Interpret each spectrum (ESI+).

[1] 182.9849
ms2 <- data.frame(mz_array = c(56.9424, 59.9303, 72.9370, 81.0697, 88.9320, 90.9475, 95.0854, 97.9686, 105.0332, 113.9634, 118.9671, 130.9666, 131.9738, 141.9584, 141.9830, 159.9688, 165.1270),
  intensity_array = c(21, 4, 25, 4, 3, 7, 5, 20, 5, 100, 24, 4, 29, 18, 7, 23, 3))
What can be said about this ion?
Reads as inorganic or metal-containing ion. RT 412 s.

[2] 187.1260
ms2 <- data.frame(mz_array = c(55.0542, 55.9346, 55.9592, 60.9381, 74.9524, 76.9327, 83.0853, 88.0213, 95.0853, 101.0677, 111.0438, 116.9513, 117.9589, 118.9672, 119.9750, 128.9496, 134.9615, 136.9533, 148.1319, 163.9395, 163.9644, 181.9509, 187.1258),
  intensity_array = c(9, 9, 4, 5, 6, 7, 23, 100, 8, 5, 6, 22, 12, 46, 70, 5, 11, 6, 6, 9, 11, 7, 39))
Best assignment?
[M+H]+ of C9H18N2S; best candidate, uncertain: 3-cyclohexyl-1,1-dimethylthiourea, CN(C)C(=S)NC1CCCCC1. Much of the strong signal is not assigned to this ion. RT 412 s.

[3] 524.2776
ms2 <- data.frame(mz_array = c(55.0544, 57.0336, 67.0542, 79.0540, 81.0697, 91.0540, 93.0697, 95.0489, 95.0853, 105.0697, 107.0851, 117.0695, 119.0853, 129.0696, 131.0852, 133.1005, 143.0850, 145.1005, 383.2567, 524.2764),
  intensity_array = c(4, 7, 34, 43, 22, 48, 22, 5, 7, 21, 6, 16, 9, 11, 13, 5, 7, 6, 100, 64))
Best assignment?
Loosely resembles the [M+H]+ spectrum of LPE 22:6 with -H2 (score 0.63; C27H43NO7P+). Ranked ion formulas (unconfirmed): C27H43NO7P+ (100% of fragment height); C34H38NO4+ (100% of fragment height). Top candidate: [M+H]+ of C27H42NO7P. Assuming C27H43NO7P+: peaks explained: 383.2567 C25H35O3+, 145.1005 C11H13+, 143.0850 C11H11+, 133.1005 C10H13+, 131.0852 C10H11+, 129.0696 C10H9+, 119.0853 C9H11+, 117.0695 C9H9+, 107.0851 C8H11+, 105.0697 C8H9+, 95.0853 C7H11+, 95.0489 C6H7O+, 93.0697 C7H9+, 91.0540 C7H7+, 81.0697 C6H9+, 79.0540 C6H7+, 67.0542 C5H7+, 57.0336 C3H5O+. RT 414 s.

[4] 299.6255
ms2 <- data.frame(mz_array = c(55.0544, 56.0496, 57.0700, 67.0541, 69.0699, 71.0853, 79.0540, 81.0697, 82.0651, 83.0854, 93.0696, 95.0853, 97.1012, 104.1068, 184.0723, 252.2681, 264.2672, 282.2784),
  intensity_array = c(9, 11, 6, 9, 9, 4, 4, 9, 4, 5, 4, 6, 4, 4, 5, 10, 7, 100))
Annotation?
Fragments with one fitting formula: 95.0853 C7H11+, 81.0697 C6H9+, 69.0699 C5H9+, 67.0541 C5H7+, 57.0700 C4H9+, 56.0496 C3H6N+, 55.0544 C4H7+. RT 414 s.

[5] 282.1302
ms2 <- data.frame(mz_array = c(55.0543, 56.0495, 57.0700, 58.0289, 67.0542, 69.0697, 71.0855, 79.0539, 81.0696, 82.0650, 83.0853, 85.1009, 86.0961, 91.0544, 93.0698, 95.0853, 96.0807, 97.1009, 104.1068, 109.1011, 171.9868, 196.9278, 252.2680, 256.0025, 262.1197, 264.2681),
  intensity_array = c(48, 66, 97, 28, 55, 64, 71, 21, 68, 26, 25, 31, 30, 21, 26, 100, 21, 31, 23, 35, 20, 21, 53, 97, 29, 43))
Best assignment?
Fragments with one fitting formula: 109.1011 C8H13+, 104.1068 C5H14NO+, 97.1009 C7H13+, 96.0807 C6H10N+, 95.0853 C7H11+, 93.0698 C7H9+, 91.0544 C7H7+, 86.0961 C5H12N+, 85.1009 C6H13+, 83.0853 C6H11+, 82.0650 C5H8N+, 81.0696 C6H9+, 79.0539 C6H7+, 71.0855 C5H11+, 69.0697 C5H9+, 67.0542 C5H7+, 58.0289 C2H4NO+, 57.0700 C4H9+, 56.0495 C3H6N+, 55.0543 C4H7+. RT 415 s.

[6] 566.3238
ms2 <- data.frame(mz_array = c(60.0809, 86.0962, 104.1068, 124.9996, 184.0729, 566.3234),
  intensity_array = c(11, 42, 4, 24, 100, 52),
  annotation = c("C3H10N+", "C5H12N+", "C5H14NO+", "C2H6O4P+", "C5H15NO4P+", "C30H49NO7P+ (precursor)"))
What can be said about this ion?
A weak lead: PC 22:5, C30H50NO8P, [M+H-H2O]+. RT 417 s.

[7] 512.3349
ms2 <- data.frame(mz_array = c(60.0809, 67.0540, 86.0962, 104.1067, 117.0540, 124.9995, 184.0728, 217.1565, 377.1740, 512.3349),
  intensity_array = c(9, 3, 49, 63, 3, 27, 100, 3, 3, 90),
  annotation = c("C3H10N+", NA, "C5H12N+", "C5H14NO+", NA, "C2H6O4P+", "C5H15NO4P+", NA, NA, "C24H51NO8P+ (precursor)"))
Annotation?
A weak lead: LPC 16:0;O, C24H50NO8P, [M+H]+. RT 418 s.

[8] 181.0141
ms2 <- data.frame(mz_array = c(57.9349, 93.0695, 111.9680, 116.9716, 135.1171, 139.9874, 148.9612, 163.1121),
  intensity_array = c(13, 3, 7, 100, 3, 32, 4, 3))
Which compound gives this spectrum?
Reads as inorganic or metal-containing ion. RT 420 s.

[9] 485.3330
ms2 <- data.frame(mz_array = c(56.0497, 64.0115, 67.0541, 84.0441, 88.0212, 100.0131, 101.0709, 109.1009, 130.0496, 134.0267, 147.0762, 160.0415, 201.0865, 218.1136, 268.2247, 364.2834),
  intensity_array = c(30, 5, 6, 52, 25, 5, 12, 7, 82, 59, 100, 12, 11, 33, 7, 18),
  annotation = c("C3H6N+", NA, "C5H7+", "C4H6NO+", NA, NA, "C4H9N2O+", "C8H13+", "C5H8NO3+", NA, "C5H11N2O3+", NA, "C8H13N2O4+", "C8H16N3O4+", NA, "C22H38NO3+"))
Identity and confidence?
C24H45N4O6+; most likely C24H44N4O6 as [M+H]+. No structure assigned. Class: Carboxylic acids and derivatives. This scan alone may not settle the call. RT 420 s.
Candidates for C24H44N4O6 [M+H]+, with the chance of each: CCCCCCCCCCCCCC(=O)NCC(=O)NC(C)C(=O)NC(CCC(N)=O)C(=O)O, p=0.38; none of these, p=0.62

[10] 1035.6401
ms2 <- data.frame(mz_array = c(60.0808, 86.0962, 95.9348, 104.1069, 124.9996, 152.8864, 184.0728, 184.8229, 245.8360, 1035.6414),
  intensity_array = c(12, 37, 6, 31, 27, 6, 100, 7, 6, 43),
  annotation = c("C3H10N+", "C5H12N+", NA, "C5H14NO+", "C2H6O4P+", NA, "C5H15NO4P+", NA, NA, "C52H97N2O14P2+ (precursor)"))
What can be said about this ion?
A weak lead: LPC 18:3, C26H48NO7P, [2M+H]+. This ion alone may not settle the call. RT 420 s.

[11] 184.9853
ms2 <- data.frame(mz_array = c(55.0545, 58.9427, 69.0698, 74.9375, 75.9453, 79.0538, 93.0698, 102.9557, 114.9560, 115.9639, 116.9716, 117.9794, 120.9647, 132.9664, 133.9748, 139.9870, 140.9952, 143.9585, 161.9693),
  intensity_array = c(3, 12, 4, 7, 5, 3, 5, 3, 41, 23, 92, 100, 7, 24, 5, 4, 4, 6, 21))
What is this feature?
Reads as inorganic or metal-containing ion. RT 421 s.

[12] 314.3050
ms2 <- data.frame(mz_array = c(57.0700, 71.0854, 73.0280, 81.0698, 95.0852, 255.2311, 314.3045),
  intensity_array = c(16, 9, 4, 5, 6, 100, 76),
  annotation = c("C4H9+", "C5H11+", "C3H5O2+", "C6H9+", "C7H11+", "C16H31O2+ loss of C3H9N", "C19H40NO2+ (precursor)"))
Identity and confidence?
Tentatively trimethyl(2-tetradecanoyloxyethyl)azanium, CCCCCCCCCCCCCC(=O)OCC[N+](C)(C)C or a related isomer (C19H40NO2, [M]+). Class: Organonitrogen compounds. RT 422 s.
Candidates for C19H40NO2 [M]+, with the chance of each: trimethyl(2-tetradecanoyloxyethyl)azanium, CCCCCCCCCCCCCC(=O)OCC[N+](C)(C)C, p=0.55; none of these, p=0.45

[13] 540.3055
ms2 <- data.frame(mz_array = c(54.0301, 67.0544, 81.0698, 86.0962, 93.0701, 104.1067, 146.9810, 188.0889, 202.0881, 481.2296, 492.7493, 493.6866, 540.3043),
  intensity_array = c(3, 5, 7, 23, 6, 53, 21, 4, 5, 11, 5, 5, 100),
  annotation = c(NA, "C5H7+", "C6H9+", "C5H12N+", "C7H9+", "C5H14NO+", "C2H5NaO4P+", "C6H15NNaO4+", NA, NA, NA, NA, "C26H48NNaO7P+ (precursor)"))
What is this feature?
A weak lead: LPC 18:3, C26H48NO7P, [M+Na]+. RT 422 s.

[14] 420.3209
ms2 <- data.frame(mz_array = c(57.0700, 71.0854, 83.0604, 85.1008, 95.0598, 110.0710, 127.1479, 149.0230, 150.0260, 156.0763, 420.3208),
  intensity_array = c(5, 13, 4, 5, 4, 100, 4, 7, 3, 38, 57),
  annotation = c("C4H9+", "C5H11+", "C4H7N2+", "C6H13+", "C5H7N2+", "C5H8N3+", NA, "C8H5O3+", NA, "C6H10N3O2+", "C24H42N3O3+ (precursor)"))
Which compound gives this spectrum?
A weak lead: FA 18:1 amide of histidine, C24H41N3O3, [M+H]+. RT 423 s.

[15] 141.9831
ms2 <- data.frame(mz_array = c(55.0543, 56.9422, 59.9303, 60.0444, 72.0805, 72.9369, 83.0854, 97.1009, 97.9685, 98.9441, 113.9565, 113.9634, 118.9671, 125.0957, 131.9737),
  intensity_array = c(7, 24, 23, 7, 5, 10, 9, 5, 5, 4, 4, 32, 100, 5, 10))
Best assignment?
Reads as inorganic or metal-containing ion. RT 423 s.

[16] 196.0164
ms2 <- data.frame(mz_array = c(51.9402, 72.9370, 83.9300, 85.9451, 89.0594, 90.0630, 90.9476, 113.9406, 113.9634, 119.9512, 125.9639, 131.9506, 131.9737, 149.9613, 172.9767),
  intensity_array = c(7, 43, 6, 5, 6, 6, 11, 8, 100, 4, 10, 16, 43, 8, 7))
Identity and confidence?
Reads as inorganic or metal-containing ion. RT 423 s.

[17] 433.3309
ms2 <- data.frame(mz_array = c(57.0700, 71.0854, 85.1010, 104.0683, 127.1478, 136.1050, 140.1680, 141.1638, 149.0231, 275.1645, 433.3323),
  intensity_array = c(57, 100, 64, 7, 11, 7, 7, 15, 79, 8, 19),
  annotation = c("C4H9+", "C5H11+", "C6H13+", NA, "C9H19+", NA, NA, "C10H21+", "C8H5O3+", NA, "C27H45O4+ (precursor)"))
What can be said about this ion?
C27H45O4+; most likely C27H44O4 as [M+H]+. No structure assigned. Class: Benzene and substituted derivatives. RT 426 s.
Candidates for C27H44O4 [M+H]+, with the chance of each: CC(C)CCCCCCCOC(=O)c1ccccc1C(=O)OCCCCCCC(C)C, p=0.14; 2-O-decyl 1-O-nonyl benzene-1,2-dicarboxylate, CCCCCCCCCCOC(=O)c1ccccc1C(=O)OCCCCCCCCC, p=0.09; none of these, p=0.77

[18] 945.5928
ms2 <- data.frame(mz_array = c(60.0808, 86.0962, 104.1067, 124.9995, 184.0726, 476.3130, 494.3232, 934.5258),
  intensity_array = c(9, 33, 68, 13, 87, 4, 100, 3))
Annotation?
Fragments with one fitting formula: 104.1067 C5H14NO+, 86.0962 C5H12N+, 60.0808 C3H10N+. RT 427 s.

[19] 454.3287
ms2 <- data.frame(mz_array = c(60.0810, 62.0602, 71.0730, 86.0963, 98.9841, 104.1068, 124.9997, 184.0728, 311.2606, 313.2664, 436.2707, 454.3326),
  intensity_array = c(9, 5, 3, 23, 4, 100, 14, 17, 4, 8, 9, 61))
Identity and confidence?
Ranked ion formulas (unconfirmed): C22H49NO6P+ (80% of fragment height). Assuming C22H49NO6P+: fragment formulas: 184.0728 C5H15NO4P+, 124.9997 C2H6O4P+, 104.1068 C5H14NO+, 86.0963 C5H12N+, 62.0602 C2H8NO+, 60.0810 C3H10N+. RT 428 s.

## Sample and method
Sample origin: Mus musculus
Acquired on: Q Exactive
Project: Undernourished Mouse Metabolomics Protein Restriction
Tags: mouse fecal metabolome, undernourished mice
